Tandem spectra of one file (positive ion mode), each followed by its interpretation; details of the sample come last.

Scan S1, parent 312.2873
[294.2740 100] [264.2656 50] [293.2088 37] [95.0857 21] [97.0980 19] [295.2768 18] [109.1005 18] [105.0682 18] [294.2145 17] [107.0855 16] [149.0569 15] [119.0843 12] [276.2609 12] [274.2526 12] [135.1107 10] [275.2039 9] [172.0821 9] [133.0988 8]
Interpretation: Assigned ions: 109.1005 C8H13+, 107.0855 C8H11+, 95.0857 C7H11+. Ion formula C19H38NO2+; adduct and structure open. Some main peaks are unassigned, so the spectrum may be mixed. tR 5.7 min.

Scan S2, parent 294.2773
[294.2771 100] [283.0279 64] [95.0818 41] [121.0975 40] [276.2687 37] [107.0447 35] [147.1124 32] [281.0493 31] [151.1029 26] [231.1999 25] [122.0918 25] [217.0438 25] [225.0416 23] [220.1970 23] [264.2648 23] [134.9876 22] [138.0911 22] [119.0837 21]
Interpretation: Ion formula probably C19H36NO+. A better scan would help confirm this. tR 5.7 min.

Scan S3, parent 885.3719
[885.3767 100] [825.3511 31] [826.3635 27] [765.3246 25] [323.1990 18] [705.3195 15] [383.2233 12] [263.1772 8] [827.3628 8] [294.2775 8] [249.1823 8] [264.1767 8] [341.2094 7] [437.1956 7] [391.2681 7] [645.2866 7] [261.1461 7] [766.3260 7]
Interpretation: Neutral losses: C2H4O2 to 825.3511. tR 5.7 min.

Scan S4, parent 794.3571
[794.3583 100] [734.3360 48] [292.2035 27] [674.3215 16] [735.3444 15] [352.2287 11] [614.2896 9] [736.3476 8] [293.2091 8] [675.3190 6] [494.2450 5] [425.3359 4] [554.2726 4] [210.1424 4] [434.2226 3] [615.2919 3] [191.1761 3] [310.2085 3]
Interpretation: Neutral losses: C2H4O2 to 734.3360. tR 5.7 min.

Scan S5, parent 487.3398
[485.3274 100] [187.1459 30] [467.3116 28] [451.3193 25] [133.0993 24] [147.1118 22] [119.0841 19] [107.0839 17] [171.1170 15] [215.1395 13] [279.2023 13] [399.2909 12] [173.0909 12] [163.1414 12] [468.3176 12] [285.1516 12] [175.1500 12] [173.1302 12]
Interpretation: Neutral losses: 2 H2O to 451.3193. Ion formula C30H47O5+; adduct and structure open. tR 5.7 min.

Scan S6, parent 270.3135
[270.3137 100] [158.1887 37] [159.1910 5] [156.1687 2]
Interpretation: Ion formula C18H40N+; adduct and structure open. A better scan would help confirm this. tR 5.8 min.

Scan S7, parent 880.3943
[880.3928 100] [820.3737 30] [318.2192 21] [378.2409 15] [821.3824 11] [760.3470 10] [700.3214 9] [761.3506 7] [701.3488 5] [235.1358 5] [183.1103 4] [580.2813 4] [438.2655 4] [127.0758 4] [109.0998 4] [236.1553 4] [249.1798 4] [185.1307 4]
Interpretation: Neutral losses: C2H4O2 to 820.3737. Fragments with one fitting formula: 127.0758 C7H11O2+. tR 5.9 min.

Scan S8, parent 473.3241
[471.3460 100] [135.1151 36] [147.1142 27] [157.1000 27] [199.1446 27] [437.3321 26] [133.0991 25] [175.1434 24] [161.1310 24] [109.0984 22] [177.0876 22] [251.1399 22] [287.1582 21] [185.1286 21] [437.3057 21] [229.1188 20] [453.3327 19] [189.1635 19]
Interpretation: Ion formula C29H45O5+; adduct and structure open. A better scan would help confirm this. Some main peaks are unassigned, so the spectrum may be mixed. tR 5.9 min.

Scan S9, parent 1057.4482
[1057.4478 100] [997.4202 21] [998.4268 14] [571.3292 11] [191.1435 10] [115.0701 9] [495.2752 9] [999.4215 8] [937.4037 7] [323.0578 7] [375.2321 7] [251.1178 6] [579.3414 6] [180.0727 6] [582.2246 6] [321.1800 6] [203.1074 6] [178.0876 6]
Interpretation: Ion formula probably C48H74NaO24+. A better scan would help confirm this. (p = 0.82). tR 5.9 min.

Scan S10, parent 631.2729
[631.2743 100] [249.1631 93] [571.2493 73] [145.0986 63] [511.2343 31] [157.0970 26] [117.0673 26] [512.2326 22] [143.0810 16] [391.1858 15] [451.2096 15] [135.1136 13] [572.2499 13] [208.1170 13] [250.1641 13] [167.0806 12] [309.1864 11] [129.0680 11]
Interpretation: Neutral losses: C6H12O6 to 451.2096. Assigned ions: 571.2493 C29H40NaO10+, 511.2343 C29H35O8+, 249.1631 C19H21+. Ion formula probably C31H44NaO12+. (p = 0.61). tR 6.0 min.
Chance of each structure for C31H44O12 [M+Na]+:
  CCC(C)(OC(C)=O)C(=O)OC1C(O)CC2C(C)(C3CC4C=COC4O3)C(C)CC(OC(C)=O)C2(COC(C)=O)C12CO2 11%
  CC(=O)OCC1CC(OC(C)=O)C2(CO2)C2C(OC(C)=O)C3CC(=O)C(C)C(C(OC(C)=O)C(OC(C)=O)C12C)C3(C)C (in silico) 4%
  none of these 85%

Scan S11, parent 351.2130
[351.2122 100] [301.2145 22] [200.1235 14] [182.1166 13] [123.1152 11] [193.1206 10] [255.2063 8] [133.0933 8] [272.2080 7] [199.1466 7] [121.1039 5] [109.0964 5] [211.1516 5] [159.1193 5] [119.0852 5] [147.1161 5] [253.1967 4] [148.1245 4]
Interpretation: Fragments with one fitting formula: 147.1161 C11H15+, 119.0852 C9H11+. tR 6.0 min.

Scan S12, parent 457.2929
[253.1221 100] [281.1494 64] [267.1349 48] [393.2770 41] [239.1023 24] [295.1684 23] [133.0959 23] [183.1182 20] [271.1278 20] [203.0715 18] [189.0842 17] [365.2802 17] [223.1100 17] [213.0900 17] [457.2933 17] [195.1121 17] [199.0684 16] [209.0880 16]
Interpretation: Neutral losses: CH2O2 + H2O to 393.2770. Ion formula probably C28H41O5+. A better scan would help confirm this. Some main peaks are unassigned, so the spectrum may be mixed. tR 6.0 min.

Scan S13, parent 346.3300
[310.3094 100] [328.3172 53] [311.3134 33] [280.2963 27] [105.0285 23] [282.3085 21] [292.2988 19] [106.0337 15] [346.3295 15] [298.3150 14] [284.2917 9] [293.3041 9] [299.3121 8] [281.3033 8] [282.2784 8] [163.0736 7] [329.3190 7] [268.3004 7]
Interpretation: Neutral losses: 2 H2O to 310.3094, 3 H2O to 292.2988. Ion formula C20H44NO3+; adduct and structure open. A better scan would help confirm this. tR 6.1 min.

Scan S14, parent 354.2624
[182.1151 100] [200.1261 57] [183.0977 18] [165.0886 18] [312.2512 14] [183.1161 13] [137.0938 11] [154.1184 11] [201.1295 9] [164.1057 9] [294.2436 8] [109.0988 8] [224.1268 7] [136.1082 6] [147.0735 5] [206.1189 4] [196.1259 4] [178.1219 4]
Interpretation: Neutral losses: C2H2O to 312.2512. Ion formula C20H36NO4+; adduct and structure open. A better scan would help confirm this. Some main peaks are unassigned, so the spectrum may be mixed. tR 6.1 min.

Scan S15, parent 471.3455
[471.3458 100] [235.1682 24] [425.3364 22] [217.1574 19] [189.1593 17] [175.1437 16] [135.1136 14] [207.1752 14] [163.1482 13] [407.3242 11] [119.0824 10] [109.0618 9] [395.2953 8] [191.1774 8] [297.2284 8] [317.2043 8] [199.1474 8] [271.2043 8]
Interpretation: Fragment formulas: 395.2953 C27H39O2+, 235.1682 C15H23O2+, 217.1574 C15H21O+, 207.1752 C14H23O+, 199.1474 C15H19+, 163.1482 C12H19+. [M+H]+ of C30H46O4; a weak lead is enoxolone, CC1(C(=O)O)CCC2(C)CCC3(C)C(=CC(=O)C4C5(C)CCC(O)C(C)(C)C5CCC43C)C2C1 or something close to it. tR 6.2 min.

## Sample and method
Organism or sample type: Atta texana
Acquired on: maXis
Extract: dichloromethane-methanol (2:1)
Material: fungus garden
Setting: fungus garden layer C
Method: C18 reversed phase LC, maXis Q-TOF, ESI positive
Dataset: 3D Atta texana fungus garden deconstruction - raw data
